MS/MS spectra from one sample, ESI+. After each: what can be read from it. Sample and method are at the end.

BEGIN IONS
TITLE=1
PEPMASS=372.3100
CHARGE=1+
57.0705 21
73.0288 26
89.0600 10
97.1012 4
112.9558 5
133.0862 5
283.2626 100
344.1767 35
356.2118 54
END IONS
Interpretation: Best ion formula, uncertain: C21H42NO4+. This spectrum alone may not be enough to confirm it. Estimated probability 0.58. tR 11.1 min.
Peak formulas, by exact mass: 57.0705 C4H9+; 73.0288 C3H5O2+; 97.1012 C7H13+; 283.2626 C18H35O2+ (loss of C3H7NO2)

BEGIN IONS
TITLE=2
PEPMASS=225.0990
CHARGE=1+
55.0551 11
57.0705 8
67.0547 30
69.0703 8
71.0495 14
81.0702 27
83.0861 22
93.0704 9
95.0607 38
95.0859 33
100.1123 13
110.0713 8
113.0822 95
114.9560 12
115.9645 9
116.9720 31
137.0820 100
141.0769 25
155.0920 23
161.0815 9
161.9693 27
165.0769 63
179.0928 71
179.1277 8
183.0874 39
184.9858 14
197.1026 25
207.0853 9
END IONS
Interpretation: Likely formula C9H12N4O3 ([M+H]+, ion C9H13N4O3+). This scan alone may not settle the call. Estimated probability 0.79. tR 11.0 min.
Peak formulas, by exact mass: 55.0551 C4H7+; 57.0705 C4H9+; 67.0547 C5H7+; 69.0703 C5H9+; 71.0495 C4H7O+; 81.0702 C6H9+; 83.0861 C6H11+; 93.0704 C7H9+; 95.0607 C5H7N2+; 95.0859 C7H11+; 110.0713 C5H8N3+; 113.0822 C4H9N4+; 137.0820 C6H9N4+ (loss of C3H4O3); 141.0769 C5H9N4O+ (loss of C4H4O2); 155.0920 C6H11N4O+ (loss of C3H2O2); 161.0815 C8H9N4+ (loss of CH2O2 + H2O); 165.0769 C7H9N4O+ (loss of C2H4O2); 179.0928 C8H11N4O+ (loss of CH2O2); 183.0874 C7H11N4O2+ (loss of C2H2O); 197.1026 C8H13N4O2+ (loss of CO)

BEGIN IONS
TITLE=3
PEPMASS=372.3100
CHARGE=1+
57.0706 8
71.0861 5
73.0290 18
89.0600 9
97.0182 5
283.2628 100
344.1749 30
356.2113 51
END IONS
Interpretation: Best ion formula, uncertain: C21H42NO4+. This spectrum alone may not be enough to confirm it. Estimated probability 0.67. tR 11.1 min.
Peak formulas, by exact mass: 57.0706 C4H9+; 71.0861 C5H11+; 73.0290 C3H5O2+; 283.2628 C18H35O2+ (loss of C3H7NO2)

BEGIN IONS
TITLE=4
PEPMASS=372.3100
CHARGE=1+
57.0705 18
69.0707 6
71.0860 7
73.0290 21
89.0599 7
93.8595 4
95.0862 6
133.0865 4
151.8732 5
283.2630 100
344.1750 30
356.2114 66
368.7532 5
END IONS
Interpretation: Best ion formula, uncertain: C21H42NO4+. This spectrum alone may not be enough to confirm it. Estimated probability 0.70. tR 11.2 min.
Peak formulas, by exact mass: 57.0705 C4H9+; 69.0707 C5H9+; 71.0860 C5H11+; 73.0290 C3H5O2+; 95.0862 C7H11+; 283.2630 C18H35O2+ (loss of C3H7NO2)

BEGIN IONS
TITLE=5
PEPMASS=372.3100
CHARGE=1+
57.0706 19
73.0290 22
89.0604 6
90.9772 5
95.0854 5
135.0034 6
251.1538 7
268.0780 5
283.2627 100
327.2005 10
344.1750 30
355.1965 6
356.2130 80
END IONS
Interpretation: Best ion formula, uncertain: C21H42NO4+. This spectrum alone may not be enough to confirm it. Estimated probability 0.62. tR 11.0 min.
Peak formulas, by exact mass: 57.0706 C4H9+; 73.0290 C3H5O2+; 95.0854 C7H11+; 283.2627 C18H35O2+ (loss of C3H7NO2)

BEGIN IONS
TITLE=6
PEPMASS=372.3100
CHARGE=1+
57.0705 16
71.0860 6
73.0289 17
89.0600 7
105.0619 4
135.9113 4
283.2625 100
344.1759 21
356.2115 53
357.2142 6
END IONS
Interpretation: Best ion formula, uncertain: C21H42NO4+. This spectrum alone may not be enough to confirm it. Estimated probability 0.67. tR 11.0 min.
Peak formulas, by exact mass: 57.0705 C4H9+; 71.0860 C5H11+; 73.0289 C3H5O2+; 283.2625 C18H35O2+ (loss of C3H7NO2)

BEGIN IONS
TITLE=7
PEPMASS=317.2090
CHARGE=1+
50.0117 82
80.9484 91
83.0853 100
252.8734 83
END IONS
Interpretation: Best ion formula, uncertain: C18H30NaO3+. Estimated probability 0.60. tR 11.1 min.
Peak formulas, by exact mass: 83.0853 C6H11+

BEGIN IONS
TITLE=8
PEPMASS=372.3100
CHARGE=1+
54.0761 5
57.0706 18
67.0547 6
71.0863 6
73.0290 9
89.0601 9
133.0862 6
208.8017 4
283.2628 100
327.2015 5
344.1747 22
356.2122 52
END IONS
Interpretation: Best ion formula, uncertain: C21H42NO4+. This spectrum alone may not be enough to confirm it. Estimated probability 0.70. tR 11.1 min.
Peak formulas, by exact mass: 57.0706 C4H9+; 67.0547 C5H7+; 71.0863 C5H11+; 73.0290 C3H5O2+; 283.2628 C18H35O2+ (loss of C3H7NO2)

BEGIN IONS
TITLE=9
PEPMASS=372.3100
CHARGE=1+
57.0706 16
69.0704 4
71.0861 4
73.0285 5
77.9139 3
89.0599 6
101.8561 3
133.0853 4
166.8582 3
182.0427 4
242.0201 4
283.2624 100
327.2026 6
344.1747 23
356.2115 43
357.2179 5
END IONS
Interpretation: Best ion formula, uncertain: C21H42NO4+. This spectrum alone may not be enough to confirm it. Estimated probability 0.61. tR 11.0 min.
Peak formulas, by exact mass: 57.0706 C4H9+; 73.0285 C3H5O2+; 283.2624 C18H35O2+ (loss of C3H7NO2)

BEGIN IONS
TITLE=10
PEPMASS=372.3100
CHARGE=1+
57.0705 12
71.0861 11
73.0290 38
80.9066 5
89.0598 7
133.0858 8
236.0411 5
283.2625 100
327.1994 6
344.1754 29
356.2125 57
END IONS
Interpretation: Best ion formula, uncertain: C21H42NO4+. This spectrum alone may not be enough to confirm it. Estimated probability 0.68. tR 11.1 min.
Peak formulas, by exact mass: 57.0705 C4H9+; 71.0861 C5H11+; 73.0290 C3H5O2+; 283.2625 C18H35O2+ (loss of C3H7NO2)

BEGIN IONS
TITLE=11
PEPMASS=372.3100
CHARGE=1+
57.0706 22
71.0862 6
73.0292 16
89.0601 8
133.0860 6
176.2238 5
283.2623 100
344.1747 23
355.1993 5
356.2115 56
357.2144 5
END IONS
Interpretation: Best ion formula, uncertain: C21H42NO4+. This spectrum alone may not be enough to confirm it. Estimated probability 0.68. tR 11.0 min.
Peak formulas, by exact mass: 57.0706 C4H9+; 71.0862 C5H11+; 73.0292 C3H5O2+; 283.2623 C18H35O2+ (loss of C3H7NO2)

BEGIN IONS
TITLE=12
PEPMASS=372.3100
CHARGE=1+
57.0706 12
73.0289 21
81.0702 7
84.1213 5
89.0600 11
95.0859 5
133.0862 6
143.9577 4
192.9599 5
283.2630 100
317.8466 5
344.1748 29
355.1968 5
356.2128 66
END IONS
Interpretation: Best ion formula, uncertain: C21H42NO4+. This spectrum alone may not be enough to confirm it. Estimated probability 0.70. tR 11.0 min.
Peak formulas, by exact mass: 57.0706 C4H9+; 73.0289 C3H5O2+; 81.0702 C6H9+; 95.0859 C7H11+; 283.2630 C18H35O2+ (loss of C3H7NO2)

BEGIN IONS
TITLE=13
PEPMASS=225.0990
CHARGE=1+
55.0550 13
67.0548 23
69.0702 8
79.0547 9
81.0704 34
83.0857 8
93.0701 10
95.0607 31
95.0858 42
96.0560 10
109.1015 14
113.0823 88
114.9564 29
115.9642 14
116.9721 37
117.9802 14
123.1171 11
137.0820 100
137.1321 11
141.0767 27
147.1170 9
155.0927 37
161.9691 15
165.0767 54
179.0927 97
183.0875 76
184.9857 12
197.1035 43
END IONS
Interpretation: Likely formula C9H12N4O3 ([M+H]+, ion C9H13N4O3+). This scan alone may not settle the call. Estimated probability 0.79. tR 11.2 min.
Peak formulas, by exact mass: 55.0550 C4H7+; 67.0548 C5H7+; 69.0702 C5H9+; 79.0547 C6H7+; 81.0704 C6H9+; 83.0857 C6H11+; 93.0701 C7H9+; 95.0607 C5H7N2+; 95.0858 C7H11+; 96.0560 C4H6N3+; 113.0823 C4H9N4+; 137.0820 C6H9N4+ (loss of C3H4O3); 141.0767 C5H9N4O+ (loss of C4H4O2); 155.0927 C6H11N4O+ (loss of C3H2O2); 165.0767 C7H9N4O+ (loss of C2H4O2); 179.0927 C8H11N4O+ (loss of CH2O2); 183.0875 C7H11N4O2+ (loss of C2H2O); 197.1035 C8H13N4O2+ (loss of CO)

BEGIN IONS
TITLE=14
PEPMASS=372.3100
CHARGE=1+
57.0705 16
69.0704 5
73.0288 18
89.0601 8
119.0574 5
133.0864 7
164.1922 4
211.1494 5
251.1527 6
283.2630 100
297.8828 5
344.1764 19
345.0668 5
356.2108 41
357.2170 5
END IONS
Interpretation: Best ion formula, uncertain: C21H42NO4+. This spectrum alone may not be enough to confirm it. Estimated probability 0.62. tR 11.1 min.
Peak formulas, by exact mass: 57.0705 C4H9+; 69.0704 C5H9+; 73.0288 C3H5O2+; 283.2630 C18H35O2+ (loss of C3H7NO2)

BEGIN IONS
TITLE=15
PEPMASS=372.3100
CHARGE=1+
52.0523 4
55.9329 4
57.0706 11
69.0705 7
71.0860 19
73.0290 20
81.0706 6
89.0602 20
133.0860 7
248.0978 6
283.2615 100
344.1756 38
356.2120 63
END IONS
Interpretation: Best ion formula, uncertain: C21H42NO4+. This spectrum alone may not be enough to confirm it. Estimated probability 0.66. tR 10.9 min.
Peak formulas, by exact mass: 57.0706 C4H9+; 69.0705 C5H9+; 71.0860 C5H11+; 73.0290 C3H5O2+; 81.0706 C6H9+; 283.2615 C18H35O2+ (loss of C3H7NO2)

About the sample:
Organism: Papio
Acquired on: Q Exactive
Preparation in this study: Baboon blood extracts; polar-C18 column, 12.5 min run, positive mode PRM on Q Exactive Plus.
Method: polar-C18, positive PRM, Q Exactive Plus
Material: blood
Title: Massive UTEP BB Pos PRM 04192019
MassIVE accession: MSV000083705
